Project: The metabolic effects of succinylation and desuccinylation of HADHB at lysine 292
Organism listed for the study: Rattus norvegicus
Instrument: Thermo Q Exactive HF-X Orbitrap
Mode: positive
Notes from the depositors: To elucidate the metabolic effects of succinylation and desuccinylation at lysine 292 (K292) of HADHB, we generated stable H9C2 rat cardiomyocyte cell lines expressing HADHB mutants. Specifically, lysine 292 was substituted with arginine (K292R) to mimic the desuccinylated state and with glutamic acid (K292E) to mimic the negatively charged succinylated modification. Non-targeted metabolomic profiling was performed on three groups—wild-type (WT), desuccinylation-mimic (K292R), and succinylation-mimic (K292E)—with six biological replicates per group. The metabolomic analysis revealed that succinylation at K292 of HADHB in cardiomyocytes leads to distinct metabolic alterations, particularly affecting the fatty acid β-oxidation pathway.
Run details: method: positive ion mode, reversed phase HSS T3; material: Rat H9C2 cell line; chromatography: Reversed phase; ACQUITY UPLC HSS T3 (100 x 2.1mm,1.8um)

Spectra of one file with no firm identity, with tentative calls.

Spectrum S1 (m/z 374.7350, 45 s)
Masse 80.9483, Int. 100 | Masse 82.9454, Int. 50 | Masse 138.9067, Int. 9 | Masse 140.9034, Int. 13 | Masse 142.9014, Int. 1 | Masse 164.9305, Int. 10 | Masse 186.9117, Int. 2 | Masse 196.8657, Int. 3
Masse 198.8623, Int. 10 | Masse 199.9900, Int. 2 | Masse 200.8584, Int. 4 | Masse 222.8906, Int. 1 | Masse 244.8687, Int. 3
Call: Reads as inorganic or metal-containing ion.

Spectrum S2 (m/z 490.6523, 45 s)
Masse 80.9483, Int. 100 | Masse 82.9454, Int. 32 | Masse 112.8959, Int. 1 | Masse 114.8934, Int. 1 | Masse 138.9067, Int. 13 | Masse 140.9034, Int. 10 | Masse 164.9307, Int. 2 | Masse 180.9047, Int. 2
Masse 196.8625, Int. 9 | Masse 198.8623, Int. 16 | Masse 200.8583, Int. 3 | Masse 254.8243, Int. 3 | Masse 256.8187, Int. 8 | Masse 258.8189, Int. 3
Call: Reads as inorganic or metal-containing ion.

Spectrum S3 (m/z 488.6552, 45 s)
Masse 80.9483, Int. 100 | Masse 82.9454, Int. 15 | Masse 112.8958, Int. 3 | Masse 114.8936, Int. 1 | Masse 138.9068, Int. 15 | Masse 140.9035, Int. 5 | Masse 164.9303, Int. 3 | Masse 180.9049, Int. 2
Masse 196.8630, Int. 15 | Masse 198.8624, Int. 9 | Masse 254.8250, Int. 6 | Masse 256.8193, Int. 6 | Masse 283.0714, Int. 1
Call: Reads as inorganic or metal-containing ion.

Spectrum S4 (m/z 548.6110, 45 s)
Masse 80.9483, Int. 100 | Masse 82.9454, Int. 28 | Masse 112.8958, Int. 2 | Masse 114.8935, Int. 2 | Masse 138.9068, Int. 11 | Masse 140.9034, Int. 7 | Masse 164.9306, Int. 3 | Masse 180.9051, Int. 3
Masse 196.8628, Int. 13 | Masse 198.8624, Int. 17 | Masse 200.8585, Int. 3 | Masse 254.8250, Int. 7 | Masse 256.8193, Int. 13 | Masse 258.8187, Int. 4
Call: Reads as inorganic or metal-containing ion.

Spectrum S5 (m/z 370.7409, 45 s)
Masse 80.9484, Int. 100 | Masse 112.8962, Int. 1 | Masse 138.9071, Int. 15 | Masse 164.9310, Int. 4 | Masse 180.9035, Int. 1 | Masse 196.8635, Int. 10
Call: Reads as inorganic or metal-containing ion.

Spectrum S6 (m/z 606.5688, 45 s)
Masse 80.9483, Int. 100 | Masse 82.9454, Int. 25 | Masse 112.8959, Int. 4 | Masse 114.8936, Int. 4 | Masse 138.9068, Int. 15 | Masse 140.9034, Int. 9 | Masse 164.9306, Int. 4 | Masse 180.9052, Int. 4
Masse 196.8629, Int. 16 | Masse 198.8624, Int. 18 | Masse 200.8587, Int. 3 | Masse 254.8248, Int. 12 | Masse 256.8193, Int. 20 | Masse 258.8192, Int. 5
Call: Reads as inorganic or metal-containing ion.

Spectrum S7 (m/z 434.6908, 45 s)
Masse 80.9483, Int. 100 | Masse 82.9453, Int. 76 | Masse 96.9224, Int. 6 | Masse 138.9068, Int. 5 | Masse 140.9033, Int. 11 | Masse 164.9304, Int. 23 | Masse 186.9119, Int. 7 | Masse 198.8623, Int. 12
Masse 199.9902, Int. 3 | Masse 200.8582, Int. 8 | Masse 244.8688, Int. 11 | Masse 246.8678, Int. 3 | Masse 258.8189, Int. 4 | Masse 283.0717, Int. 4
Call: Reads as inorganic or metal-containing ion.

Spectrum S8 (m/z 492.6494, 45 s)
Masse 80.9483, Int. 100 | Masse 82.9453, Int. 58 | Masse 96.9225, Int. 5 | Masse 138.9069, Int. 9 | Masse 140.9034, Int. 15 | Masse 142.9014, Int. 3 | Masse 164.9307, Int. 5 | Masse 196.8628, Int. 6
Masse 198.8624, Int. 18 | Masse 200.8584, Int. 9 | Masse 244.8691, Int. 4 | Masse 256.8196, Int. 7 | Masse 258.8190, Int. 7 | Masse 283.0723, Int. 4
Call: Reads as inorganic or metal-containing ion.

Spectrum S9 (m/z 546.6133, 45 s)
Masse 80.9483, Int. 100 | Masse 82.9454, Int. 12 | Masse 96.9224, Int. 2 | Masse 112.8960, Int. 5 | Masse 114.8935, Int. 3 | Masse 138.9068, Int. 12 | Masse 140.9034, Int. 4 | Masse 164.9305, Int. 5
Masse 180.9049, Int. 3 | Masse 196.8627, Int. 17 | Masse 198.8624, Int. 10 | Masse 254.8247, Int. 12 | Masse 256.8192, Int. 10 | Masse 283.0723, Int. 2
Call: Reads as inorganic or metal-containing ion.

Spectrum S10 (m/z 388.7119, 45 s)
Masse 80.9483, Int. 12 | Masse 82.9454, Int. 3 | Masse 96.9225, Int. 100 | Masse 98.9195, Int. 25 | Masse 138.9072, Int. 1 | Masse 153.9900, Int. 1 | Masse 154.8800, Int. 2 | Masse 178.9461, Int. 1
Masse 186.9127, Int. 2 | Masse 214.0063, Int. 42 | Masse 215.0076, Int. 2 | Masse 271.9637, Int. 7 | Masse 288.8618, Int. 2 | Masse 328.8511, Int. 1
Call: Reads as inorganic or metal-containing ion.

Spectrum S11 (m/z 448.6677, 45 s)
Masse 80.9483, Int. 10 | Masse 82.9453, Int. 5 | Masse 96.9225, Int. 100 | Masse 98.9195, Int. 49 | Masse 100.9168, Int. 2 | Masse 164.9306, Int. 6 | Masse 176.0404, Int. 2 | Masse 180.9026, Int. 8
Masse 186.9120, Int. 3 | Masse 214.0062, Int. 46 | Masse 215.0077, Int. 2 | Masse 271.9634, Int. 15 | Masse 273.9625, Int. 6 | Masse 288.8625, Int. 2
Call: Reads as inorganic or metal-containing ion.

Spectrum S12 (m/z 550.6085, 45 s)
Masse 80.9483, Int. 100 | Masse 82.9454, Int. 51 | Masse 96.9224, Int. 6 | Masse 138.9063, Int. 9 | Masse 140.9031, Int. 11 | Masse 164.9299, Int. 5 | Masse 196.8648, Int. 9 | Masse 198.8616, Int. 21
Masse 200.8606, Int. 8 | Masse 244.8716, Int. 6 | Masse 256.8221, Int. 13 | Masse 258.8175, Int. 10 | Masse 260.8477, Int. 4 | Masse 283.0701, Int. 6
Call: Reads as inorganic or metal-containing ion.

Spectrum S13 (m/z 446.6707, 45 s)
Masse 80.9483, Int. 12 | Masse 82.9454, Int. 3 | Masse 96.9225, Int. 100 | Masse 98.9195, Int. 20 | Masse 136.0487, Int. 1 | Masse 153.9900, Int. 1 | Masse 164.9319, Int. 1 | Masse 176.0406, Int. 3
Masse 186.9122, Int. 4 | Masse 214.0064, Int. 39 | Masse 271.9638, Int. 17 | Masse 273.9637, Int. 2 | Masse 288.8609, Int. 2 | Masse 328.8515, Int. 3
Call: Reads as inorganic or metal-containing ion.

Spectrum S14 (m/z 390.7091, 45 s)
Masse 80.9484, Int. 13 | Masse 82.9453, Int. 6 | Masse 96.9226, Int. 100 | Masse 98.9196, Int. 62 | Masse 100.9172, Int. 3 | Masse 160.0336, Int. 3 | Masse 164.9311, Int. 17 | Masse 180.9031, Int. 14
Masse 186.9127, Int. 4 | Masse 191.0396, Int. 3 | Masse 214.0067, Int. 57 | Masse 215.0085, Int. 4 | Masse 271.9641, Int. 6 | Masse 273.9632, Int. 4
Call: Reads as inorganic or metal-containing ion.

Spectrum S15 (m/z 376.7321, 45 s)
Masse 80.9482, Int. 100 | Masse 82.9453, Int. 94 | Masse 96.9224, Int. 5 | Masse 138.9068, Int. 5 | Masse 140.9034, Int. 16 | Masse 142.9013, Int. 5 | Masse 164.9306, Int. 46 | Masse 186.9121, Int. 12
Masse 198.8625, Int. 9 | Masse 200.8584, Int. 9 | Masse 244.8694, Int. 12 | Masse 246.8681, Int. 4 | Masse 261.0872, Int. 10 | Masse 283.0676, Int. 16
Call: Reads as inorganic or metal-containing ion.

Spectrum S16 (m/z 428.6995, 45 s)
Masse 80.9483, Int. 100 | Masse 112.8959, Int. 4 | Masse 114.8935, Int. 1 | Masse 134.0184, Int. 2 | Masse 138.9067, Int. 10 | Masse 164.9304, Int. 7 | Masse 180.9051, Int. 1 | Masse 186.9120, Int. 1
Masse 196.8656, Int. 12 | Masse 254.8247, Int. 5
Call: Reads as inorganic or metal-containing ion.

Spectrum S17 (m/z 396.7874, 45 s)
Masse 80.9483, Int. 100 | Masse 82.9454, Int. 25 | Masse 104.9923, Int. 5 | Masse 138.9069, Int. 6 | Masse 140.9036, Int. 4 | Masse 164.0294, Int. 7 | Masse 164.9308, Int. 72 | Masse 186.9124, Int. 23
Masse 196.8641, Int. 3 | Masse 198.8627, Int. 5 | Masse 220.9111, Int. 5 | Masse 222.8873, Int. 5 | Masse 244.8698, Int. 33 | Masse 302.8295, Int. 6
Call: Reads as inorganic or metal-containing ion.

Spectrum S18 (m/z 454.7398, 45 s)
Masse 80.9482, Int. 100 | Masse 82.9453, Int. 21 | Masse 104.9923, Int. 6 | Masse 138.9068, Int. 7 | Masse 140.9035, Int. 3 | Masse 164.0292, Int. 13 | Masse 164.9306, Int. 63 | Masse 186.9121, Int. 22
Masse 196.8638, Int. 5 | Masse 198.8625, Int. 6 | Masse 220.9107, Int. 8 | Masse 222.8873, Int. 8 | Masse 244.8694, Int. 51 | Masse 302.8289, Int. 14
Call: Reads as inorganic or metal-containing ion.

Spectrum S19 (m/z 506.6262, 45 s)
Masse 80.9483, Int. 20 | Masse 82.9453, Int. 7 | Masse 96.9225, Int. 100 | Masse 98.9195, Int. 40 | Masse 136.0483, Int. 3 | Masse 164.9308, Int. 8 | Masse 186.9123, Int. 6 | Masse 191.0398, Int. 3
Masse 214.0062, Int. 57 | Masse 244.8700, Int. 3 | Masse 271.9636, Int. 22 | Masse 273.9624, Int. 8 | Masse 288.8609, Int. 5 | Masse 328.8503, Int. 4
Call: Reads as inorganic or metal-containing ion.

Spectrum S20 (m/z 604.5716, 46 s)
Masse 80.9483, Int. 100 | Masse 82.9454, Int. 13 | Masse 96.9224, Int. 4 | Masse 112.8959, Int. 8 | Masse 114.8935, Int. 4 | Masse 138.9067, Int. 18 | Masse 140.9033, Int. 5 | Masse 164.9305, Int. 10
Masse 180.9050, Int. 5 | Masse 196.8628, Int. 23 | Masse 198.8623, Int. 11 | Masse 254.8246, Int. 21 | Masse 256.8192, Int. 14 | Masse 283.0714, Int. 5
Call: Reads as inorganic or metal-containing ion.

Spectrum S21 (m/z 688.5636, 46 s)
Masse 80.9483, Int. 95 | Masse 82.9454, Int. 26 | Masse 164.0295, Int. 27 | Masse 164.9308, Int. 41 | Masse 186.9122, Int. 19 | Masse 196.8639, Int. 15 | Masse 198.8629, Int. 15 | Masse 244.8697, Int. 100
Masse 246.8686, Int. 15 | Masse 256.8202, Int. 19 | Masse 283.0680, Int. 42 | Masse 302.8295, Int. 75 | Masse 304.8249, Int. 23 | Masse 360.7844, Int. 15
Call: Reads as inorganic or metal-containing ion.

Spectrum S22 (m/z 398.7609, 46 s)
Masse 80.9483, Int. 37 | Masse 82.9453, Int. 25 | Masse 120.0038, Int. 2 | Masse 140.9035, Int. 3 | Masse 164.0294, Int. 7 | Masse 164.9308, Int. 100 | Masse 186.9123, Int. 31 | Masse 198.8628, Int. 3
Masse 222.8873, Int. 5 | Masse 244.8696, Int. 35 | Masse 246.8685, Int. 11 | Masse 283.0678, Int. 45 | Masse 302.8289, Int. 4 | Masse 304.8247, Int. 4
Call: Reads as inorganic or metal-containing ion.

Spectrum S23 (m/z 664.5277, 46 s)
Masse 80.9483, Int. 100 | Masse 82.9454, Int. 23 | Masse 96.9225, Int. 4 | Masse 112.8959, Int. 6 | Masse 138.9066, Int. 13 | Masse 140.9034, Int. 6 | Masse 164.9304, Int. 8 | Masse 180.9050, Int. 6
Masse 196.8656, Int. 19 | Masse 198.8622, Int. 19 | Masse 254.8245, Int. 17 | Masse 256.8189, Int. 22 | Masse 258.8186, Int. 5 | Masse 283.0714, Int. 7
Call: Reads as inorganic or metal-containing ion.

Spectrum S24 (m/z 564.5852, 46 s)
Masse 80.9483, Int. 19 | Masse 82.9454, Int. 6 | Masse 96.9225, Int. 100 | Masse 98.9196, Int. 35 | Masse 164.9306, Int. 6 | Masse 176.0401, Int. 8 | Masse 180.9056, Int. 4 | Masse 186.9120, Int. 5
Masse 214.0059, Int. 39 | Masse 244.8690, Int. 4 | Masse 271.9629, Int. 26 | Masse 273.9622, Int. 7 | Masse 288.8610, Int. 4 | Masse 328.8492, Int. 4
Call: Reads as inorganic or metal-containing ion.

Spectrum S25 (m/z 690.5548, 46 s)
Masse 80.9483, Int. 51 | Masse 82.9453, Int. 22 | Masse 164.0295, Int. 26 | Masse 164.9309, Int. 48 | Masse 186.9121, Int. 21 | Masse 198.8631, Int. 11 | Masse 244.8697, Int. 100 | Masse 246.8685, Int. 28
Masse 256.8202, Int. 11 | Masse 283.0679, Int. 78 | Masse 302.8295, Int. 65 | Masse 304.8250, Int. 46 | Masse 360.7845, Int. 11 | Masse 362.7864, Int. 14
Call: Reads as inorganic or metal-containing ion.

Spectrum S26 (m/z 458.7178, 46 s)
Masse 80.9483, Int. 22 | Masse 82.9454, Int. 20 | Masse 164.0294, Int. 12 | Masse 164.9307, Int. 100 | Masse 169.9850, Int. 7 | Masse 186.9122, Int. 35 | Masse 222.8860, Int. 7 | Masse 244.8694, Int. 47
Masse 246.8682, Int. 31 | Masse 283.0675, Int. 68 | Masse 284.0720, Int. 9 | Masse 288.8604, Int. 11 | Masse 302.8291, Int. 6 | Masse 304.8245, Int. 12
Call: Reads as inorganic or metal-containing ion.

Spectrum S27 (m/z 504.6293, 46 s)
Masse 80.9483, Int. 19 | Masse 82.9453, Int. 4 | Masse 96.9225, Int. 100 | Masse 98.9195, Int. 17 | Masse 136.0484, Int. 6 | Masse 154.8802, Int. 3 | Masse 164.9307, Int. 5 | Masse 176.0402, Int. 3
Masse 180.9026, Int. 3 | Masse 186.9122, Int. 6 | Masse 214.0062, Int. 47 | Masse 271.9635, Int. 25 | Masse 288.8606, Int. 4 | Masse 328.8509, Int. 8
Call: Reads as inorganic or metal-containing ion.

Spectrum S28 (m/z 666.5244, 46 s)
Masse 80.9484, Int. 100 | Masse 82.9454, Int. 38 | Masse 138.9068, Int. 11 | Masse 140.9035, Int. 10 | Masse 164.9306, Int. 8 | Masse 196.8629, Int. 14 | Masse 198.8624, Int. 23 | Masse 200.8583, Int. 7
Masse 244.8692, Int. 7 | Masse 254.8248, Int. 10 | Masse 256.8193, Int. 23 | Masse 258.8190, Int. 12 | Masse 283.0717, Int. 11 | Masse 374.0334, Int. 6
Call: Reads as inorganic or metal-containing ion.

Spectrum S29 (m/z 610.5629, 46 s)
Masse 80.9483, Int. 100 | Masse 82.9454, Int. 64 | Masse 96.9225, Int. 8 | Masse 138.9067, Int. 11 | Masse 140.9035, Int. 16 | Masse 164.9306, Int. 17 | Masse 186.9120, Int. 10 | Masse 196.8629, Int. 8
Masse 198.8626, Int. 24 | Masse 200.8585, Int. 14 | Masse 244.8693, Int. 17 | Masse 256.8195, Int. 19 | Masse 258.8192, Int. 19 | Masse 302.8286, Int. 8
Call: Reads as inorganic or metal-containing ion.
